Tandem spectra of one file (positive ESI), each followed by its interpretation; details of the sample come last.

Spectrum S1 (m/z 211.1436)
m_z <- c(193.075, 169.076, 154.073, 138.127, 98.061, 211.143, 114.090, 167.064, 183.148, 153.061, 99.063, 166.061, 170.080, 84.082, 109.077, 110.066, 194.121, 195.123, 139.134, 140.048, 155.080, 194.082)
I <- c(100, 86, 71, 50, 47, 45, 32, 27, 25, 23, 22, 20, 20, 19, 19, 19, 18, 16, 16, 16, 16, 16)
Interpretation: Ion formula probably C11H19N2O2+. Some main peaks are unassigned, so the spectrum may be mixed. It comes off at 4.9 min.

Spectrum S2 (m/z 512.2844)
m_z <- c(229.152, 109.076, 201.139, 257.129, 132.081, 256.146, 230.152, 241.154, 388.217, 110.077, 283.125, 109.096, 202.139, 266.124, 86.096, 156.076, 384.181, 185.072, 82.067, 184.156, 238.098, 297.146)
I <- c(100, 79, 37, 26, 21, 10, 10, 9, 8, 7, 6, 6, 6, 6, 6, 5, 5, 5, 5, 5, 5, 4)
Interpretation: Likely formula C27H37N5O5 ([M+H]+, ion C27H38N5O5+). A better scan would help confirm this. Confidence 0.72. It comes off at 4.9 min.
Assigned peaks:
m/z 86.096 C5H12N+
m/z 109.076 C6H9N2+
m/z 132.081 C9H10N+
m/z 156.076 C6H10N3O2+
m/z 184.156 C8H18N5+
m/z 185.072 C11H9N2O+
m/z 201.139 C13H17N2+
m/z 229.152 C11H21N2O3+
m/z 238.098 C14H12N3O+
m/z 241.154 C12H21N2O3+
m/z 256.146 C15H18N3O+
m/z 257.129 C15H17N2O2+
m/z 266.124 C11H16N5O3+
m/z 384.181 C22H26NO5+

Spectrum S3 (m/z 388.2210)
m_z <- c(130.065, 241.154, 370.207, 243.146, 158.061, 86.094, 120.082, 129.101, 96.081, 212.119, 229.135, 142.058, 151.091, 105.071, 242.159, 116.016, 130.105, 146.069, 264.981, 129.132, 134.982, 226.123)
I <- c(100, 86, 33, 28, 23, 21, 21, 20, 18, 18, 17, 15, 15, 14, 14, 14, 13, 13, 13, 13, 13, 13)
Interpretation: Ion formula probably C21H30N3O4+. A better scan would help confirm this. Confidence 0.75. It comes off at 5.0 min.
Assigned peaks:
m/z 96.081 C6H10N+
m/z 105.071 C8H9+
m/z 120.082 C8H10N+
m/z 129.101 C6H13N2O+
m/z 130.065 C9H8N+
m/z 158.061 C10H8NO+
m/z 212.119 C13H14N3+
m/z 226.123 C15H16NO+
m/z 229.135 C14H17N2O+
m/z 241.154 C12H21N2O3+

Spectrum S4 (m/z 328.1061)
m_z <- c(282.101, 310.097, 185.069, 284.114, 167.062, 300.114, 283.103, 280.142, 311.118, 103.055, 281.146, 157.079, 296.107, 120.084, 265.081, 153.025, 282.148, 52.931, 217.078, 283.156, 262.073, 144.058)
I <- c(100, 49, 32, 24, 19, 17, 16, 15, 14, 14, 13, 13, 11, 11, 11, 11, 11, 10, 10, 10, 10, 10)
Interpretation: Likely formula C20H13N3O2 ([M+H]+, ion C20H14N3O2+). A better scan would help confirm this. Confidence 0.78. It comes off at 5.0 min.
Assigned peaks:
m/z 103.055 C8H7+
m/z 167.062 C11H7N2+
m/z 185.069 C11H9N2O+
m/z 217.078 C15H9N2+
m/z 282.101 C19H12N3+
m/z 300.114 C19H14N3O+
m/z 310.097 C20H12N3O+
Possible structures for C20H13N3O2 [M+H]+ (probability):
Bisindolylmaleimide, O=C1N=C(O)C(c2c[nH]c3ccccc23)=C1c1c[nH]c2ccccc12 0.33
none of these 0.67

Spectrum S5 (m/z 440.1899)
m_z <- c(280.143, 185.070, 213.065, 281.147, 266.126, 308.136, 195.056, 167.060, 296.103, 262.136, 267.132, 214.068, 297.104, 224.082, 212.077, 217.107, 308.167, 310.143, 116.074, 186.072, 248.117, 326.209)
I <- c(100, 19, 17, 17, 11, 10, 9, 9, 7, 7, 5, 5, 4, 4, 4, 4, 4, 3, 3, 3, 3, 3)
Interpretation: Likely formula C22H25N5O5 ([M+H]+, ion C22H26N5O5+). Confidence 0.76. It comes off at 5.1 min.
Assigned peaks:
m/z 167.060 C11H7N2+
m/z 195.056 C12H7N2O+
m/z 213.065 C12H9N2O2+
m/z 224.082 C13H10N3O+
m/z 262.136 C17H16N3+
m/z 297.104 C20H13N2O+
Possible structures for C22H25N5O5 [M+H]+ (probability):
CC(C)CC(NC(=O)c1cc2c(cn1)[nH]c1ccccc12)C(=O)NC(CC(N)=O)C(=O)O (in silico) 0.18
none of these 0.82

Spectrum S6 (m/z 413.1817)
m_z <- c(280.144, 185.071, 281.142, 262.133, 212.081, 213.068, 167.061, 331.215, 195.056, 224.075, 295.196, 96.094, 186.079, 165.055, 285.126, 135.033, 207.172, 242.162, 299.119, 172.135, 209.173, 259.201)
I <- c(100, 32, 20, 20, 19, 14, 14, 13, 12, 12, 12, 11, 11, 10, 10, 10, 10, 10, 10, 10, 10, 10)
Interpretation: Likely formula C21H24N4O5 ([M+H]+, ion C21H25N4O5+). A better scan would help confirm this. Confidence 0.73. It comes off at 5.2 min.
Assigned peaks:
m/z 165.055 C9H9O3+
m/z 167.061 C11H7N2+
m/z 172.135 C9H18NO2+
m/z 185.071 C11H9N2O+
m/z 195.056 C12H7N2O+
m/z 212.081 C12H10N3O+
m/z 262.133 C17H16N3+
m/z 280.144 C17H18N3O+
m/z 281.142 C16H17N4O+
m/z 299.119 C20H15N2O+

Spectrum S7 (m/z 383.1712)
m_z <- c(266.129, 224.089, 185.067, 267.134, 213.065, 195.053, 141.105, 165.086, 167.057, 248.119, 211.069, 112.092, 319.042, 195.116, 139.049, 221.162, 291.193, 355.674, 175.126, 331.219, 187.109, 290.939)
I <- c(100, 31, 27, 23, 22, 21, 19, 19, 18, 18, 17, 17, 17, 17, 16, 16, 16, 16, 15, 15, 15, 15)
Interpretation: Tentatively CC(NC(=O)C(NC(=O)c1cc2c(cn1)[nH]c1ccccc12)C(C)C)C(=O)O or a related isomer (C20H22N4O4, [M+H]+). A better scan would help confirm this. Confidence 0.61. It comes off at 5.3 min.
Assigned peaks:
m/z 139.049 C6H7N2O2+
m/z 165.086 C5H13N2O4+
m/z 167.057 C6H7N4O2+
m/z 185.067 C6H9N4O3+
m/z 187.109 C8H15N2O3+
m/z 195.116 C15H15+
m/z 211.069 C9H11N2O4+
m/z 213.065 C12H9N2O2+
m/z 224.089 C11H14NO4+
m/z 248.119 C16H14N3+
m/z 266.129 C16H16N3O+
Possible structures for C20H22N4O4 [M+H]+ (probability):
CC(NC(=O)C(NC(=O)c1cc2c(cn1)[nH]c1ccccc12)C(C)C)C(=O)O 0.61
none of these 0.39

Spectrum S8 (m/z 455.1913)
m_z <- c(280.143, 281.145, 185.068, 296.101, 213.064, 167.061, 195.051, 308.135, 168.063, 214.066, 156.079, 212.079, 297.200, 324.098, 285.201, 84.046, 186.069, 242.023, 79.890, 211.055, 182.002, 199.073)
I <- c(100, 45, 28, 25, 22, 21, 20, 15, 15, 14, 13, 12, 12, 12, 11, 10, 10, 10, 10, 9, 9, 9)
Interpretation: Fragments with one fitting formula: 84.046 C4H6NO+. It comes off at 5.4 min.

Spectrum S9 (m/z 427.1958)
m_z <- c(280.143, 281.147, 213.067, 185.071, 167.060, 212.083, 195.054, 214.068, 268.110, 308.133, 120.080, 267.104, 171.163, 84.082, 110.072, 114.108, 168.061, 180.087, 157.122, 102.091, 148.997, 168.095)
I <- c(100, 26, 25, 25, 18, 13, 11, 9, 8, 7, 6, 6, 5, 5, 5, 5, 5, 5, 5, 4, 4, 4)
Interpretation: Likely formula C22H26N4O5 ([M+H]+, ion C22H27N4O5+). Likely class: Carboxylic acids and derivatives. Confidence 0.90. It comes off at 5.4 min.
Assigned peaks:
m/z 84.082 C5H10N+
m/z 102.091 C5H12NO+
m/z 110.072 C5H8N3+
m/z 120.080 C8H10N+
m/z 157.122 C9H17O2+
m/z 167.060 C11H7N2+
m/z 180.087 C6H14NO5+
m/z 185.071 C11H9N2O+
m/z 195.054 C12H7N2O+
m/z 212.083 C12H10N3O+
m/z 213.067 C12H9N2O2+
m/z 280.143 C17H18N3O+
Possible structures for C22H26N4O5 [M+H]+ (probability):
CC(C)CC(NC(=O)c1cc2c(cn1)[nH]c1ccccc12)C(=O)NC(C(=O)O)C(C)O 0.30
CCC(C)C(NC(=O)c1cc2c(cn1)[nH]c1ccccc12)C(=O)NC(C(=O)O)C(C)O 0.29
none of these 0.41

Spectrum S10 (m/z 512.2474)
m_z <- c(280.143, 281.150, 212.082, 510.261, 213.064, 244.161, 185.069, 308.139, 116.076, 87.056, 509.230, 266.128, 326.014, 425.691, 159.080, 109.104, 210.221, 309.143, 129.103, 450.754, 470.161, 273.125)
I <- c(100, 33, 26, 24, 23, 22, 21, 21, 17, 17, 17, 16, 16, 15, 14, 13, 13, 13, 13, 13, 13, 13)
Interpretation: Fragments with one fitting formula: 87.056 C3H7N2O+. It comes off at 5.5 min.

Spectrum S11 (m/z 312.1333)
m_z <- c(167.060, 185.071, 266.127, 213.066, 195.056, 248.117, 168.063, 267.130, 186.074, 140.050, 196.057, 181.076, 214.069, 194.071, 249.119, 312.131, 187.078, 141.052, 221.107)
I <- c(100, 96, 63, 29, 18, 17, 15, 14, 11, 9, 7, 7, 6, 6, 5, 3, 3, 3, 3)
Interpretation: [M+H]+ of C17H17N3O3; best candidate, uncertain: CC(C)C(NC(=O)c1cc2c(cn1)[nH]c1ccccc12)C(=O)O. Confidence 0.58. It comes off at 5.7 min.
Assigned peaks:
m/z 140.050 C10H6N+
m/z 167.060 C11H7N2+
m/z 181.076 C12H9N2+
m/z 185.071 C11H9N2O+
m/z 194.071 C12H8N3+
m/z 195.056 C12H7N2O+
m/z 213.066 C12H9N2O2+
m/z 248.117 C16H14N3+
m/z 266.127 C16H16N3O+
m/z 312.131 C17H18N3O3+ precursor
Possible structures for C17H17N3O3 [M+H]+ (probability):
CC(C)C(NC(=O)c1cc2c(cn1)[nH]c1ccccc12)C(=O)O 0.58
CC(C)C(NC(=O)c1nccc2c1[nH]c1ccccc12)C(=O)O (in silico) 0.05
none of these 0.37

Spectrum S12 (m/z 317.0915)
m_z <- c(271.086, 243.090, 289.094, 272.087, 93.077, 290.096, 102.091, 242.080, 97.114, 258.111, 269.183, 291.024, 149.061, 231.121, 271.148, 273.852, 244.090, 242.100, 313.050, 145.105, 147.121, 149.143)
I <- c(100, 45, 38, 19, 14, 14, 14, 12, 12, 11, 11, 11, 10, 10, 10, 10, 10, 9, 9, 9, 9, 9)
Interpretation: Likely formula C19H12N2O3 ([M+H]+, ion C19H13N2O3+). A better scan would help confirm this. Confidence 0.88. It comes off at 5.8 min.
Assigned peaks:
m/z 243.090 C17H11N2+
m/z 271.086 C18H11N2O+
m/z 289.094 C18H13N2O2+
Possible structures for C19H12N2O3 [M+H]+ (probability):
1-benzoyl-9H-pyrido[3,4-b]indole-3-carboxylic acid, O=C(O)c1cc2c([nH]c3ccccc32)c(C(=O)c2ccccc2)n1 0.15
none of these 0.85

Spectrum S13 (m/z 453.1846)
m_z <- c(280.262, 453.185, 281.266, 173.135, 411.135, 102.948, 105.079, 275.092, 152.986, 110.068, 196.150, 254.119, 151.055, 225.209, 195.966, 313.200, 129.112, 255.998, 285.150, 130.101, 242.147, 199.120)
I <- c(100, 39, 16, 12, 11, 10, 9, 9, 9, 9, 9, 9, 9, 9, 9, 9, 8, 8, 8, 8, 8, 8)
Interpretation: Ion formula probably C24H30NaO7+. This ion alone may not settle the call. Some main peaks are unassigned, so the spectrum may be mixed. It comes off at 5.8 min.

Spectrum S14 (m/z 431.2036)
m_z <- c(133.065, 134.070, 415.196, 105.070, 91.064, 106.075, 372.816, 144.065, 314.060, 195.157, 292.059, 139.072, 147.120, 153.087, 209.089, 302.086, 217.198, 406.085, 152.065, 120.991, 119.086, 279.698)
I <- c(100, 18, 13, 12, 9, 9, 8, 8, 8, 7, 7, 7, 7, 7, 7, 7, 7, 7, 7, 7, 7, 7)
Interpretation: Ion formula probably C24H31O7+. A better scan would help confirm this. Confidence 0.80. It comes off at 5.8 min.
Assigned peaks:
m/z 105.070 C8H9+
m/z 119.086 C9H11+
m/z 133.065 C9H9O+

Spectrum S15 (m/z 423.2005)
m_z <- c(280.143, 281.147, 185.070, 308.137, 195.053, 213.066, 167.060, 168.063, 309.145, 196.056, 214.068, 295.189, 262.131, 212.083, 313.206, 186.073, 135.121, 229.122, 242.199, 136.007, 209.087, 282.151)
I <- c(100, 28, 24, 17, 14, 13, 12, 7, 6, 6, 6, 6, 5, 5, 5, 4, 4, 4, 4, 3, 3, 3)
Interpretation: Tentatively CC(C)CC(NC(=O)c1cc2c(cn1)[nH]c1ccccc12)C(=O)N1CCCC1C(=O)O or a related isomer (C23H26N4O4, [M+H]+). Likely class: Carboxylic acids and derivatives. Confidence 0.64. It comes off at 5.8 min.
Assigned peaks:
m/z 167.060 C11H7N2+
m/z 185.070 C11H9N2O+
m/z 213.066 C12H9N2O2+
m/z 280.143 C17H18N3O+
m/z 308.137 C18H18N3O2+
m/z 309.145 C20H21O3+
Possible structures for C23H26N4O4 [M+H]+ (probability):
CC(C)CC(NC(=O)c1cc2c(cn1)[nH]c1ccccc12)C(=O)N1CCCC1C(=O)O 0.64
CCC(C)C(NC(=O)c1cc2c(cn1)[nH]c1ccccc12)C(=O)N1CCCC1C(=O)O 0.06
none of these 0.30

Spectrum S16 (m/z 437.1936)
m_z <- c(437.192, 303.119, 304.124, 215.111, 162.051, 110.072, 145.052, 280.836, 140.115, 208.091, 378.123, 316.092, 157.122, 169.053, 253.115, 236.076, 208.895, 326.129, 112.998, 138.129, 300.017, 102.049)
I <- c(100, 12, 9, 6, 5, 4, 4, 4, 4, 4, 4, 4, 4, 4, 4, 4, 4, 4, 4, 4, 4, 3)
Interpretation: Neutral losses: C3H9N to 378.123. Fragments with one fitting formula: 138.129 C9H16N+. It comes off at 5.9 min.

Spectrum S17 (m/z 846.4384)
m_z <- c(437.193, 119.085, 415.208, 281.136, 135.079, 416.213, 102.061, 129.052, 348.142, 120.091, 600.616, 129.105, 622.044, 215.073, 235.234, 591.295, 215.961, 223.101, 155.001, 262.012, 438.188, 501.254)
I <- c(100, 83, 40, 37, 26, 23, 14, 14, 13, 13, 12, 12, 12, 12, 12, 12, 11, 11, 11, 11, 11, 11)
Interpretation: Ion formula probably C48H64NO12+. This ion alone may not settle the call. Confidence 0.72. It comes off at 5.9 min.
Assigned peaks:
m/z 119.085 C9H11+
m/z 215.961 C2H2NO11+
m/z 281.136 C15H21O5+
m/z 416.213 C16H34NO11+
m/z 501.254 C28H37O8+
m/z 591.295 C35H43O8+

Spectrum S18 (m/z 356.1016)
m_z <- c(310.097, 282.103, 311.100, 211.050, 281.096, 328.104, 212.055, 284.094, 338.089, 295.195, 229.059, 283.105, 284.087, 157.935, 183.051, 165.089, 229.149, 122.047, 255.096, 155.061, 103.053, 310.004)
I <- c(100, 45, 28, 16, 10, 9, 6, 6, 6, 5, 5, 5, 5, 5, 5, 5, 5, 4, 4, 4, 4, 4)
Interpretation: Tentatively Pityriacitrin B, O=C(O)c1cc2c([nH]c3ccccc32)c(C(=O)c2c[nH]c3ccccc23)n1 or a related isomer (C21H13N3O3, [M+H]+). Confidence 0.50. It comes off at 6.0 min.
Assigned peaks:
m/z 103.053 C8H7+
m/z 155.061 C10H7N2+
m/z 211.050 C12H7N2O2+
m/z 229.059 C12H9N2O3+
m/z 282.103 C19H12N3+
m/z 310.097 C20H12N3O+
Possible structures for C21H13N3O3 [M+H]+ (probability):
Pityriacitrin B, O=C(O)c1cc2c([nH]c3ccccc32)c(C(=O)c2c[nH]c3ccccc23)n1 0.43
O=C(O)c1cc2c([nH]c3ccccc32)c(=O)c(-c2c[nH]c3ccccc23)n1 0.10
none of these 0.47

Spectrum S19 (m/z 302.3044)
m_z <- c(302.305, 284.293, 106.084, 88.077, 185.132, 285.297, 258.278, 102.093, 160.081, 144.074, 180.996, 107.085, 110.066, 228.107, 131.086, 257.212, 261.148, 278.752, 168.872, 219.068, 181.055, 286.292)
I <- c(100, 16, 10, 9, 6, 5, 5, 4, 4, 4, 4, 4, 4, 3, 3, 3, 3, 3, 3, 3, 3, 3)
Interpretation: Ion formula probably C18H40NO2+. It comes off at 6.0 min.

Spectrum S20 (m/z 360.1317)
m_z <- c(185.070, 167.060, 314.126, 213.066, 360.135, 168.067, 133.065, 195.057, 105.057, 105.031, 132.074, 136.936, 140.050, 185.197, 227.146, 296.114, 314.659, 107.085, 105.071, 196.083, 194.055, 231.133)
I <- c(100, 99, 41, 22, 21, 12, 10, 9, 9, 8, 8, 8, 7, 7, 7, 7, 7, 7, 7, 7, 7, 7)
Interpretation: [M+H]+ of C21H17N3O3; best candidate, uncertain: O=C(NC(Cc1ccccc1)C(=O)O)c1nccc2c1[nH]c1ccccc12. Likely class: Carboxylic acids and derivatives. Confidence 0.69. It comes off at 6.0 min.
Assigned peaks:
m/z 105.031 C2H5N2O3+
m/z 105.071 C8H9+
m/z 107.085 C8H11+
m/z 133.065 C9H9O+
m/z 140.050 C10H6N+
m/z 167.060 C11H7N2+
m/z 185.070 C11H9N2O+
m/z 194.055 C8H8N3O3+
m/z 195.057 C12H7N2O+
m/z 213.066 C12H9N2O2+
m/z 314.126 C20H16N3O+
m/z 360.135 C21H18N3O3+ precursor
Possible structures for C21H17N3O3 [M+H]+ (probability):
O=C(NC(Cc1ccccc1)C(=O)O)c1nccc2c1[nH]c1ccccc12 0.69
O=C(NC(Cc1ccccc1)C(=O)O)c1cc2c(cn1)[nH]c1ccccc12 0.06
none of these 0.25

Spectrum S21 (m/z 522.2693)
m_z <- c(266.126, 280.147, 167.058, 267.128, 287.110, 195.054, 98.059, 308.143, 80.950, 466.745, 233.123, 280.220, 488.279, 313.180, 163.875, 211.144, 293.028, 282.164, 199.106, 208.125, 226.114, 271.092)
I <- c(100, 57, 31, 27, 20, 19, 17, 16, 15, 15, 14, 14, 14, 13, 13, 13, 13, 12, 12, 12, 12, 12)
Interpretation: Ion formula probably C28H36N5O5+. A better scan would help confirm this. Confidence 0.72. It comes off at 6.1 min.
Assigned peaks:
m/z 211.144 C11H19N2O2+
m/z 226.114 C5H16N5O5+
m/z 233.123 C8H17N4O4+
m/z 280.147 C17H18N3O+
m/z 282.164 C17H20N3O+
m/z 287.110 C20H15O2+
m/z 308.143 C18H18N3O2+

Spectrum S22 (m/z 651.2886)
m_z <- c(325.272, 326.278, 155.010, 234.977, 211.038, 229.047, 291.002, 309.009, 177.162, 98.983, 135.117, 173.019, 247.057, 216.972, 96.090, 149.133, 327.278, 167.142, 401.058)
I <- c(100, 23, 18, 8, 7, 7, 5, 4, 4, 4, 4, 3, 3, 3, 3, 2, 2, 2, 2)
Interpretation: Ion formula probably C26H53O14P2+. Confidence 0.62. It comes off at 6.1 min.
Assigned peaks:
m/z 155.010 C3H8O5P+
m/z 229.047 C6H14O7P+
m/z 325.272 C20H37O3+
Possible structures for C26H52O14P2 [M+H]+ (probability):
CCCCCCCC=CCCCCCCCC(=O)OCC(O)COP(=O)(O)OCC(O)COP(=O)(O)OCC(O)CO (in silico) 0.15
none of these 0.85

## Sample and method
Source given for the study: environmental samples
Mass spectrometer: maXis
Preparation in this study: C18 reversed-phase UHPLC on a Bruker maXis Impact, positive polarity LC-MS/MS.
Material: bacterial isolate
Setting: cave
Data set: Cave Bacteria Metabolic Profiling
